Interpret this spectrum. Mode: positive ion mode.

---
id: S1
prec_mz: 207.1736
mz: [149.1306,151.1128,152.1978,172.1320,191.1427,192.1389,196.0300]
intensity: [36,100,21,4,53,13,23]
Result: Ion formula probably C14H23O+. Eluted at 6.5 min.
Peaks:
191.1427 C13H19O+ (loss of CH4)
151.1128 C10H15O+ (loss of C4H8)

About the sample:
Organism: Homo sapiens
Instrument: maXis
This injection: method: C18 positive ESI, maXis Q-TOF; material: skin swab, Armpit; clinical group: healthy; time: week 0.5; treatment: personal products before study
Dataset: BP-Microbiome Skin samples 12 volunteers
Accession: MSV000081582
